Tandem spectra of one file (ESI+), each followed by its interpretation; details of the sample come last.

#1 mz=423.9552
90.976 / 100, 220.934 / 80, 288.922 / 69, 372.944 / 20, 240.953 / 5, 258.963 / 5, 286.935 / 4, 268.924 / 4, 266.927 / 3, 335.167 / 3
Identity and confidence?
Reads as inorganic or metal-containing ion. Confidence 0.80. Retention 32 s.

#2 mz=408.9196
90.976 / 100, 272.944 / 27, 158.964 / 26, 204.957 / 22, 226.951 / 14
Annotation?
Reads as inorganic or metal-containing ion. Confidence 0.80. Retention 34 s.

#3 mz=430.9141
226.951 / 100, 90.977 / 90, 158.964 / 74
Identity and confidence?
Reads as inorganic or metal-containing ion. Confidence 0.80. Retention 34 s.

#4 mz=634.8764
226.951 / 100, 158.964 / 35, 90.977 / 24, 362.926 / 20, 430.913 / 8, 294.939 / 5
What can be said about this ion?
Reads as inorganic or metal-containing ion. Confidence 0.80. Retention 35 s.

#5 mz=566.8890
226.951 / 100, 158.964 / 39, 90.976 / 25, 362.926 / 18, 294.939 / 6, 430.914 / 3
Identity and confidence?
Reads as inorganic or metal-containing ion. Confidence 0.80. Retention 36 s.

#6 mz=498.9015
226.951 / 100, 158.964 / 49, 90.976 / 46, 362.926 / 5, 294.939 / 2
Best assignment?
Likely salt cluster ion: C7H3O10F6Na6+. Confidence 0.96. Retention 36 s.

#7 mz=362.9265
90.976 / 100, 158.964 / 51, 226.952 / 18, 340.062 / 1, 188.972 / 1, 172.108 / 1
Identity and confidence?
Reads as inorganic or metal-containing ion. Confidence 0.80. Retention 36 s.

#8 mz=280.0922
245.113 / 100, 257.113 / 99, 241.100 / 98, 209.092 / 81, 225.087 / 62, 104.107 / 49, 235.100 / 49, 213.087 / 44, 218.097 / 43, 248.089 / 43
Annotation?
Ion formula C8H20NNaO6P+; adduct and structure open. This scan alone may not settle the call. Retention 37 s.

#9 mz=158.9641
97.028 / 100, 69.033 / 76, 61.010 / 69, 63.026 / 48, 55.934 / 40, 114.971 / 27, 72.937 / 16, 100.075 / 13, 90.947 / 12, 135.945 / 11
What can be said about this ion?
Likely iron adduct ion: FeC6H3N2+. This scan alone may not settle the call. Confidence 0.93. Retention 37 s.

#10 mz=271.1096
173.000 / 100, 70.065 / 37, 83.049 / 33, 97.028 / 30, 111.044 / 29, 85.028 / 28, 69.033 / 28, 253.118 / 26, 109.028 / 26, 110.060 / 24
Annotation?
Fragments with one fitting formula: 111.044 C6H7O2+, 110.060 C6H8NO+, 109.028 C6H5O2+, 97.028 C5H5O2+, 85.028 C4H5O2+, 83.049 C5H7O+, 70.065 C4H8N+, 69.033 C4H5O+. Possible markers: 70.065 (proline immonium). Formula: undetermined. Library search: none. Retention 40 s.

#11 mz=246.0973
246.097 / 100 = C10H16NO6+ precursor, 200.092 / 28 = C9H14NO4+, 152.071 / 23 = C8H10NO2+, 210.076 / 17 = C10H12NO4+, 154.086 / 10 = C8H12NO2+, 182.081 / 10 = C9H12NO3+, 126.055 / 8 = C6H8NO2+, 136.076 / 7 = C8H10NO+, 122.060 / 7 = C7H8NO+, 164.070 / 6 = C9H10NO2+
Annotation?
[M+H]+ of C10H15NO6; best candidate, uncertain: Mycosporine glycine, COC1=C(NCC(=O)O)CC(O)(CO)CC1=O. Class: Carboxylic acids and derivatives. Confidence 0.52. Retention 44 s.
Ranked candidates for C10H15NO6 [M+H]+: 0.52 Mycosporine glycine, COC1=C(NCC(=O)O)CC(O)(CO)CC1=O; 0.48 other

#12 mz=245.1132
245.113 / 100 = C10H17N2O5+ precursor, 186.100 / 38, 230.090 / 20 = C9H14N2O5+•, 137.071 / 7 = C7H9N2O+, 209.092 / 6 = C10H13N2O3+, 138.055 / 5 = C7H8NO2+, 110.060 / 5 = C6H8NO+, 184.084 / 5 = C8H12N2O3+•, 199.108 / 3 = C9H15N2O3+, 97.028 / 3 = C5H5O2+
Which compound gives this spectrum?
[M+H]+ of C10H16N2O5, probably Palythine, COC1=C(NCC(=O)O)CC(O)(CO)CC1=N. Class: Carboxylic acids and derivatives. Confidence 0.75. Retention 47 s.
Ranked candidates for C10H16N2O5 [M+H]+: 0.75 Palythine, COC1=C(NCC(=O)O)CC(O)(CO)CC1=N; 0.25 other

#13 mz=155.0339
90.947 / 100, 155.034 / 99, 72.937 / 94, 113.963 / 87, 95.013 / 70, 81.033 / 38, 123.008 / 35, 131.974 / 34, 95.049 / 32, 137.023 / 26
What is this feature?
C7H7O4+; most likely C7H6O4 as [M+H]+. No structure assigned. Retention 48 s.

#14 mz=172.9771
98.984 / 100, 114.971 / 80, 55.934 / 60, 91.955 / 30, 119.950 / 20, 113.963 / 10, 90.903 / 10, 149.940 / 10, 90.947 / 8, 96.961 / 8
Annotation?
Reads as inorganic or metal-containing ion. Confidence 0.80. Retention 50 s.

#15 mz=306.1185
241.875 / 100, 126.054 / 42 = C6H8NO2+, 223.865 / 36, 182.838 / 36, 306.115 / 35 = C12H20NO8+ precursor, 288.106 / 35 = C12H18NO7+, 121.028 / 29 = C7H5O2+, 138.054 / 25 = C7H8NO2+, 137.059 / 20 = C8H9O2+, 168.065 / 20 = C8H10NO3+
Best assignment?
C12H20NO8+; most likely C12H19NO8 as [M+H]+. No structure assigned. Confidence 0.71. Retention 50 s.

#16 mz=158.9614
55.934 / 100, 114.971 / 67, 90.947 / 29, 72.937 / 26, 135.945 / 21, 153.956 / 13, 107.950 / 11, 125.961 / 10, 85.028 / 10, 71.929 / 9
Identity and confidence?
Reads as inorganic or metal-containing ion. Confidence 0.80. Retention 51 s.

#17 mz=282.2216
282.221 / 100 = C20H28N+ precursor, 134.096 / 14 = C9H12N+, 211.135 / 5 = C15H17N+•, 187.060 / 3, 97.028 / 3, 127.039 / 3, 210.128 / 2 = C15H16N+, 205.071 / 1, 241.886 / 1, 109.028 / 1
Best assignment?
C20H28N+; most likely C20H27N as [M+H]+. No structure assigned. Confidence 0.72. Retention 54 s.
Ranked candidates for C20H27N [M+H]+: 0.43 DBDPA, CC(C)(C)c1ccc(Nc2ccc(C(C)(C)C)cc2)cc1; 0.57 other

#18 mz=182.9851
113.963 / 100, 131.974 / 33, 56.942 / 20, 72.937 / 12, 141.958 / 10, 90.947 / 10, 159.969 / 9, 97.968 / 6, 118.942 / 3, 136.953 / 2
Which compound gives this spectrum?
Reads as inorganic or metal-containing ion. Confidence 0.80. Retention 54 s.

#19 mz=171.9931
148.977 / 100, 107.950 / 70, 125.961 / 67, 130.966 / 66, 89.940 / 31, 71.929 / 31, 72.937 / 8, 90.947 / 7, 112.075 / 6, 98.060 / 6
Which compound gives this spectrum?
Reads as inorganic or metal-containing ion. Confidence 0.80. Retention 56 s.

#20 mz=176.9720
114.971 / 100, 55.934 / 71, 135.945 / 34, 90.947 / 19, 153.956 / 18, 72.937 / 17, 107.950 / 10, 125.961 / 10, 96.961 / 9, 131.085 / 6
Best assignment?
Reads as inorganic or metal-containing ion. Confidence 0.80. Retention 56 s.

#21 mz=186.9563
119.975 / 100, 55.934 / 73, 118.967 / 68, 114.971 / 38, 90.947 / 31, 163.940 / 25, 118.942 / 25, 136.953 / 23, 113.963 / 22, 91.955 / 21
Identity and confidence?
Reads as inorganic or metal-containing ion. Confidence 0.80. Retention 56 s.

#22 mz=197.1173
179.106 / 100 = C11H15O2+, 133.101 / 73 = C10H13+, 197.117 / 64 = C11H17O3+ precursor, 107.085 / 56 = C8H11+, 135.117 / 50 = C10H15+, 161.096 / 35 = C11H13O+, 109.065 / 27 = C7H9O+, 95.085 / 26 = C7H11+, 93.070 / 26 = C7H9+, 105.070 / 24 = C8H9+
What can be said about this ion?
Likely Loliolide, CC1(C)CC(O)CC2(C)OC(=O)C=C12 or a close isomer (C11H16O3, [M+H]+). Class: Benzofurans. Confidence 0.78. Retention 57 s.
Ranked candidates for C11H16O3 [M+H]+: 0.41 Loliolide, CC1(C)CC(O)CC2(C)OC(=O)C=C12; 0.59 other

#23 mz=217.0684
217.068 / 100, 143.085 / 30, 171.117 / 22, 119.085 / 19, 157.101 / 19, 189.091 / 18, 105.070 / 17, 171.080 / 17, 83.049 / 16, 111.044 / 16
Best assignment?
Best ion formula, uncertain: C7H14NaO6+. This scan alone may not settle the call. Retention 57 s.

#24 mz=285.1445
285.144 / 100 = C13H21N2O5+ precursor, 197.092 / 19 = C9H13N2O3+, 270.121 / 19 = C12H18N2O5+•, 239.102 / 16 = C11H15N2O4+, 252.110 / 12 = C12H16N2O4+•, 225.123 / 11 = C11H17N2O3+ (*N=C1CC(O)(CO)CC(NC=CC)=C1OC), 224.115 / 10 = C11H16N2O3+•, 239.139 / 8 = C12H19N2O3+, 226.131 / 5 = C11H18N2O3+•, 195.113 / 3 = C10H15N2O2+
Identity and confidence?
[M+H]+ of C13H20N2O5, probably Palythene, CC=CNC1=C(OC)C(=NCC(=O)O)CC(O)(CO)C1. Class: Carboxylic acids and derivatives. Confidence 0.76. Retention 60 s.
Ranked candidates for C13H20N2O5 [M+H]+: 0.76 Palythene, CC=CNC1=C(OC)C(=NCC(=O)O)CC(O)(CO)C1; 0.24 other

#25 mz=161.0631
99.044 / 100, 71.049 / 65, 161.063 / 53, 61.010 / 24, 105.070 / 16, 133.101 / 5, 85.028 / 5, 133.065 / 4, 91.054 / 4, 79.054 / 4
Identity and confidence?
Ranked ion formulas (unconfirmed): C7H13O2S+ (63% of fragment height). Assuming C7H13O2S+: fragments: 99.044 C5H7O2+, 91.054 C7H7+, 85.028 C4H5O2+, 71.049 C4H7O+, 61.010 C2H5S+. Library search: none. Retention 61 s.

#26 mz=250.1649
138.055 / 100, 126.055 / 81, 97.028 / 79 = C5H5O2+, 250.165 / 57 = C11H24NO5+ precursor, 84.044 / 50, 69.033 / 48 = C4H5O+, 115.039 / 39 = C5H7O3+, 96.044 / 38, 104.070 / 37, 218.102 / 35
Best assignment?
Best ion formula, uncertain: C11H24NO5+. This spectrum alone may not be enough to confirm it. Confidence 0.63. Retention 62 s.

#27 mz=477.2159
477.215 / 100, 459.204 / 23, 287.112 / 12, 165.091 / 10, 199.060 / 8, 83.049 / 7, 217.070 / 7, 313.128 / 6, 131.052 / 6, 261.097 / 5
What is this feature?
Mass differences fit H2O to 459.204. Fragments with one fitting formula: 165.091 C10H13O2+, 83.049 C5H7O+. Ranked ion formulas (unconfirmed): C22H37O9S+ (100% of fragment height). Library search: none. Retention 63 s.

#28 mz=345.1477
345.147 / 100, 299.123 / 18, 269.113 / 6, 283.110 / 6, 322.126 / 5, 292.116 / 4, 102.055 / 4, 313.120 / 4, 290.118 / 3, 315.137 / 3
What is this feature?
Mass differences fit CH2O to 315.137, CH4O to 313.120. Fragments with one fitting formula: 102.055 C4H8NO2+. Formula: undetermined. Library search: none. Retention 65 s.

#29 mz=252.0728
177.114 / 100, 252.072 / 76 = C9H10N5O4+ precursor, 162.077 / 70 = C7H8N5+, 127.038 / 48 = C6H7O3+, 192.051 / 40 = C7H6N5O2+, 136.061 / 37 = C5H6N5+, 176.106 / 35, 164.070 / 29 = C7H8N4O+•, 234.112 / 25, 135.067 / 24
Identity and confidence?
C9H10N5O4+; most likely C9H9N5O4 as [M+H]+. No structure assigned. Class: Carboxylic acids and derivatives. Confidence 0.99. Retention 65 s.
Ranked candidates for C9H9N5O4 [M+H]+: 0.16 2-(9H-purin-6-ylamino)butanedioic acid, O=C(O)CC(Nc1ncnc2[nH]cnc12)C(=O)O; 0.84 other

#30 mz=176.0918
84.044 / 100 = C4H6NO+, 116.070 / 38 = C5H10NO2+, 56.049 / 20 = C3H6N+, 144.065 / 18 = C6H10NO3+, 159.065 / 4 = C7H11O4+, 176.091 / 4 = C7H14NO4+ precursor, 158.081 / 3, 98.060 / 3, 99.044 / 2, 127.039 / 2
Identity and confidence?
[M+H]+ of C7H13NO4; best candidate, uncertain: dimethyl 2-aminopentanedioate, COC(=O)CCC(N)C(=O)OC. Confidence 0.70. Retention 65 s.
Ranked candidates for C7H13NO4 [M+H]+: 0.70 dimethyl 2-aminopentanedioate, COC(=O)CCC(N)C(=O)OC; 0.30 other

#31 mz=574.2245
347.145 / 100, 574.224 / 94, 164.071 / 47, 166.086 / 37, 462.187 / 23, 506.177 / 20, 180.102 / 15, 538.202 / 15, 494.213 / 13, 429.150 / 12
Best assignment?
Mass differences fit 2 H2O to 538.202. Fragments with one fitting formula: 166.086 C9H12NO2+. Ranked ion formulas (unconfirmed): C24H36N3O13+ (100% of fragment height). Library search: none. Retention 68 s.

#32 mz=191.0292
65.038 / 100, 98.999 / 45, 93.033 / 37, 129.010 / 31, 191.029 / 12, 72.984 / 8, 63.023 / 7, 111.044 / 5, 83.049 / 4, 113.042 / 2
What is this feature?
Fragments with one fitting formula: 93.033 C6H5O+. Ranked ion formulas (unconfirmed): C7H12O2PS+ (100% of fragment height); C8H12ClOS+ (93% of fragment height). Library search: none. Retention 68 s.

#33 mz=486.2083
223.108 / 100 = C11H15N2O3+, 486.208 / 98 = C21H32N3O10+ precursor, 468.197 / 65 = C21H30N3O9+, 241.118 / 14 = C11H17N2O4+, 259.129 / 10 = C11H19N2O5+, 453.174 / 8, 208.084 / 7, 163.087 / 7 = C9H11N2O+, 450.187 / 7 = C21H28N3O8+, 386.192 / 6 = C17H28N3O7+
What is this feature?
Best ion formula, uncertain: C21H32N3O10+. Confidence 0.59. Retention 71 s.

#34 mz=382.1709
138.055 / 100 = C7H8NO2+, 204.086 / 94 = C8H14NO5+, 126.055 / 72 = C6H8NO2+, 186.076 / 59 = C8H12NO4+, 168.065 / 47 = C8H10NO3+, 190.107 / 44 = C8H16NO4+, 144.065 / 41 = C6H10NO3+, 156.077 / 34, 84.044 / 23 = C4H6NO+, 170.081 / 21 = C8H12NO3+
What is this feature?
Tentatively alpha-Fucp-(1->3)-GlcpNAcOMe, COC1OC(CO)C(O)C(OC2OC(C)C(O)C(O)C2O)C1NC(C)=O or a related isomer (C15H27NO10, [M+H]+). Class: Organooxygen compounds. Confidence 0.50. Retention 71 s.

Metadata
MS platform: Orbitrap Fusion Lumos
Method: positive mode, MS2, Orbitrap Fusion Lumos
Material: marine dissolved organic matter
Dataset: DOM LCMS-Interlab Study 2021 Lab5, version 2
